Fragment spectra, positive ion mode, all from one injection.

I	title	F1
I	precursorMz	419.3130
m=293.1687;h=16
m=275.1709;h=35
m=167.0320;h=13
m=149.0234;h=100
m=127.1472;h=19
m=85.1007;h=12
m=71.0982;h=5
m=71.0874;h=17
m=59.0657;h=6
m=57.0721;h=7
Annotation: By mass alone: 127.1472 C9H19+, 85.1007 C6H13+. RT = 6.7 min

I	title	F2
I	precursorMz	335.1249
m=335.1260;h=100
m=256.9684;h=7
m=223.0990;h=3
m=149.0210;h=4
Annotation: Composition C19H20NaO4+; not identified further. Another ion of the same compound would help confirm this. RT = 6.8 min

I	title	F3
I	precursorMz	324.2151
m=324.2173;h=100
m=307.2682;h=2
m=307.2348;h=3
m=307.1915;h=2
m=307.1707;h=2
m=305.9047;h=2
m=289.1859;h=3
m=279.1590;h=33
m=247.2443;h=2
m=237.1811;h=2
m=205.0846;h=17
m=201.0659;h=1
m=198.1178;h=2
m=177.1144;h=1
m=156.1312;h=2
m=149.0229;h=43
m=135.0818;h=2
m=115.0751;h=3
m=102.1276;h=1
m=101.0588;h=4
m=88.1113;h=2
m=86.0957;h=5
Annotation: By mass alone: 88.1113 C5H14N+, 86.0957 C5H12N+. Tentative formulas, best first: C18H30NO4+, score 0.50. RT = 6.8 min

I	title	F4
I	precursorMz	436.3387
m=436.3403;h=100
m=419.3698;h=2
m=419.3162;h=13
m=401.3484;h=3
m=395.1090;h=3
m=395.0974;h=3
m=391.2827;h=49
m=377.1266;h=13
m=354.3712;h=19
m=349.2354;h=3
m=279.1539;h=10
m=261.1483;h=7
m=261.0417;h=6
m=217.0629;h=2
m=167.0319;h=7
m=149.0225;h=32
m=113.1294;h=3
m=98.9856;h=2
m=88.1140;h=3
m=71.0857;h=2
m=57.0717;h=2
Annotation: C26H46NO4+; most likely C26H42O4 as [M+NH4]+. No structure assigned. Class: Benzene and substituted derivatives. RT = 6.8 min.
Annotated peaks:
71.0857 C5H11+
149.0225 C8H5O3+
349.2354 C21H33O4+ loss of C5H13N
391.2827 C24H39O4+ loss of C2H7N
419.3162 C26H43O4+ loss of NH3
436.3403 C26H46NO4+ precursor

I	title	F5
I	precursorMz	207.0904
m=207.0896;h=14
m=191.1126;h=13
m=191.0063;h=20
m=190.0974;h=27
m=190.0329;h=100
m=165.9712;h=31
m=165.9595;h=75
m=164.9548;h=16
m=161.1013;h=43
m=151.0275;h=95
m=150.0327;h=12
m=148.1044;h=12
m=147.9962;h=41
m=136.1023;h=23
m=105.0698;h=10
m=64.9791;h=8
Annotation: Neutral losses: C4H8 to 151.0275. By mass alone: 105.0698 C8H9+. RT = 6.8 min

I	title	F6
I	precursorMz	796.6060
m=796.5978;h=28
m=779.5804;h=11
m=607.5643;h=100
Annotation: C42H87NO10P+; most likely C42H83O10P as [M+NH4]+. No structure assigned. Class: Glycerophospholipids. RT = 6.9 min.
Annotated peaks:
607.5643 C39H75O4+
779.5804 C42H84O10P+ loss of NH3
796.5978 C42H87NO10P+ precursor

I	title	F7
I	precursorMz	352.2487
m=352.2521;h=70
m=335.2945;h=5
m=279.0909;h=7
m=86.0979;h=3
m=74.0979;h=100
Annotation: Composition C20H34NO4+; not identified further. A better scan would help confirm this. RT = 7.0 min

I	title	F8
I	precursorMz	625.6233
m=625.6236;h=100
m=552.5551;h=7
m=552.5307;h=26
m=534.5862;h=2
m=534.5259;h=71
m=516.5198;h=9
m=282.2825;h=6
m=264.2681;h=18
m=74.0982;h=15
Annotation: Tentative formulas, best first: C39H81N2O3+, score 0.12. RT = 7.1 min

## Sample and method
Sample metadata: method: positive mode; material: lipid standards; run type: standard
Study: Metabolomics Workbench ST000753 - GNPS - Comparison of the metabolome and lipidome of wild type and mdx/mTR mice
MassIVE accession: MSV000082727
